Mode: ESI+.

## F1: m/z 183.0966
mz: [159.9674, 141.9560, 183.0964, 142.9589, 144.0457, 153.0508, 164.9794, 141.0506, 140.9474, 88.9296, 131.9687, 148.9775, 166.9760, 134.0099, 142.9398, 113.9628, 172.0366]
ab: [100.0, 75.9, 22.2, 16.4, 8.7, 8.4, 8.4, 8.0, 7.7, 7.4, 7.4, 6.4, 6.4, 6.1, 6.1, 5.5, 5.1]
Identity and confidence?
Reads as inorganic or metal-containing ion. A better scan would help confirm this. Estimated probability 0.75. Observed at 83 s.

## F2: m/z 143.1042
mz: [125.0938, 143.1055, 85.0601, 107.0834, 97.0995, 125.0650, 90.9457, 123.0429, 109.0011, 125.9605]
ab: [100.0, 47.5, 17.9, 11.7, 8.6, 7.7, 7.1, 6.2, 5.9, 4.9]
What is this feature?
Tentative composition C6H16NaO2+. Another ion of the same compound would help confirm this. Estimated probability 0.84. Observed at 87 s.
Peaks:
  125.0938 = C6H14NaO+

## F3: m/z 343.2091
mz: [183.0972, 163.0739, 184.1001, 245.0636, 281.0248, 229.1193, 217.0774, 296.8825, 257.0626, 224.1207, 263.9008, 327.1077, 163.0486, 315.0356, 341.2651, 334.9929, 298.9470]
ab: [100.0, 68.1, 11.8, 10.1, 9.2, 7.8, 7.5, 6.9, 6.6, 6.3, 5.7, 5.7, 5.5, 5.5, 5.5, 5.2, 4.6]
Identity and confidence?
Ion formula C16H32NaO6+; adduct and structure open. A better scan would help confirm this. Estimated probability 0.97. Observed at 91 s.
Peaks:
  183.0972 = C8H16NaO3+

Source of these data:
Organism or sample type: Homo sapiens
Instrument: maXis
Material: feces
Clinical group: healthy
Study: DrugMetabolism
Tags: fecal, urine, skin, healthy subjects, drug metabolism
